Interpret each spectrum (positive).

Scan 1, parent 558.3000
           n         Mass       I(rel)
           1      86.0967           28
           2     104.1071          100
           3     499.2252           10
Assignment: Fragments with one fitting formula: 104.1071 C5H14NO+, 86.0967 C5H12N+. Commonly read as 104.1071 (choline), though other structures fit. Ranked ion formulas (unconfirmed): C30H44N3O5S+ 0.09. RT 6.0 min.

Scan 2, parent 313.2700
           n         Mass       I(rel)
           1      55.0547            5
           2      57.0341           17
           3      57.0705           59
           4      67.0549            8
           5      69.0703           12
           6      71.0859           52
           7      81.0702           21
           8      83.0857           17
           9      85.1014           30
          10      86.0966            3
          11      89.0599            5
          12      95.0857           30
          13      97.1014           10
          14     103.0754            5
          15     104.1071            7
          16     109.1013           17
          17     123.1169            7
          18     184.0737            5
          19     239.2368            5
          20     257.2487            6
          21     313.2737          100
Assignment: Fragments with one fitting formula: 109.1013 C8H13+, 104.1071 C5H14NO+, 103.0754 C5H11O2+, 97.1014 C7H13+, 95.0857 C7H11+, 89.0599 C4H9O2+, 85.1014 C6H13+, 83.0857 C6H11+, 81.0702 C6H9+, 71.0859 C5H11+, 69.0703 C5H9+, 67.0549 C5H7+, 57.0705 C4H9+, 57.0341 C3H5O+, 55.0547 C4H7+. RT 6.0 min.

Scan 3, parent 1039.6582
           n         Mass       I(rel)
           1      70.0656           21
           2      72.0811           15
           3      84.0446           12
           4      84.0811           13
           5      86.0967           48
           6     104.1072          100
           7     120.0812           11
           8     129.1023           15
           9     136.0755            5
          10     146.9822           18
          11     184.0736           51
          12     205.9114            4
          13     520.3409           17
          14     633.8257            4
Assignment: Fragments with one fitting formula: 136.0755 C8H10NO+, 129.1023 C6H13N2O+, 120.0812 C8H10N+, 104.1072 C5H14NO+, 86.0967 C5H12N+, 84.0811 C5H10N+, 84.0446 C4H6NO+, 72.0811 C4H10N+, 70.0656 C4H8N+. Commonly read as 104.1072 (choline), 70.0656 (proline immonium), though other structures fit. RT 6.0 min.

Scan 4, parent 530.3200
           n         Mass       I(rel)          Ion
           1      86.0965           18    C5H12N+
           2     104.1071          100   C5H14NO+
           3     146.9819           17 C2H5NaO4P+
           4     325.2743            7  C20H37O3+
           5     471.2492           41 C22H41NaO7P+ loss of C3H9N
           6     472.2524            5
           7     530.3224            7 C25H50NNaO7P+ precursor
Assignment: Tentatively the lipid LPC 17:1 (C25H50NO7P, [M+Na]+). RT 6.0 min.

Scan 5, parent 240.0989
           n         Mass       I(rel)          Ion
           1      57.0705            5      C4H9+
           2      71.0858            3     C5H11+
           3      86.0966           55    C5H12N+
           4      95.0856            4     C7H11+
           5      98.9842            3     H4O4P+
           6     125.0000           61   C2H6O4P+
           7     181.0263           46 C5H10O5P+ loss of C3H9N
           8     184.0749            4
           9     240.0998          100 C8H19NO5P+ precursor
Assignment: Tentatively C[N+](C)(C)CCOP(=O)(O)OCCC=O or a related isomer (C8H19NO5P, [M]+). Class: Organic phosphoric acids and derivatives. RT 6.1 min.
Candidates, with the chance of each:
- Glycero-3-phosphocholine, C[N+](C)(C)CCOP(=O)([O-])OCC(O)CO as [M+H-H2O]+, p=30%
- C[N+](C)(C)CCOP(=O)(O)OCCC=O as [M]+, p=21%
- C[N+](C)(C)CCOP(=O)([O-])OCC1CO1 as [M+H]+, p=6%
- 2-oxopropyl 2-(trimethylazaniumyl)ethyl phosphate, CC(=O)COP(=O)([O-])OCC[N+](C)(C)C as [M]+, p=6%
- not listed, p=37%

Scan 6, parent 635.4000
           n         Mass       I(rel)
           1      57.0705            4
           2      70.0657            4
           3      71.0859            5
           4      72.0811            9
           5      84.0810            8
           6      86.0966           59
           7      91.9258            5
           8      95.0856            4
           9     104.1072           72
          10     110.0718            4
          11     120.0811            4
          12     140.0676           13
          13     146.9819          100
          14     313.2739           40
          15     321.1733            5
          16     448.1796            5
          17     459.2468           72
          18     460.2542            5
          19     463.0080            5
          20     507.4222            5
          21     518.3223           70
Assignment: Fragments with one fitting formula: 104.1072 C5H14NO+, 86.0966 C5H12N+, 84.0810 C5H10N+, 72.0811 C4H10N+, 71.0859 C5H11+. Commonly read as 104.1072 (choline), 86.0966 (leucine or isoleucine immonium), though other structures fit. RT 6.1 min.

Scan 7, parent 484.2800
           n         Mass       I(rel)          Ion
           1     104.1075           14   C5H14NO+
           2     120.9665            7
           3     145.9980            7 C2H6NNaO3P+
           4     176.9928           38 C3H7NaO5P+
           5     184.0736            8
           6     423.2270           10 C21H37NaO5P+ loss of C2H7NO
           7     441.2383          100 C21H39NaO6P+ loss of C2H5N
           8     442.2422            9
           9     484.2792           12 C23H44NNaO6P+ precursor
Assignment: Tentatively the lipid LPE O-18:3 (C23H44NO6P, [M+Na]+). RT 6.1 min.

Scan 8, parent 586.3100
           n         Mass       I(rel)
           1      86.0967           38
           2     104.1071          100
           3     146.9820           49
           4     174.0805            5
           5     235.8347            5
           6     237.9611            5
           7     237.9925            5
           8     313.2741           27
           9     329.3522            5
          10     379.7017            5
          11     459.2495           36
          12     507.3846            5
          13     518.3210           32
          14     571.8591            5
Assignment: Fragments with one fitting formula: 104.1071 C5H14NO+, 86.0967 C5H12N+. Commonly read as 104.1071 (choline), 86.0967 (leucine or isoleucine immonium), though other structures fit. RT 6.1 min.

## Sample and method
Sample origin: Mus musculus
Acquired on: Q Exactive
Sample: material: colon; extract: methanol-water (1:1); method: reverse phase C18, positive ESI, Q Exactive
Project: ABX 3D Mouse Plates 1-16
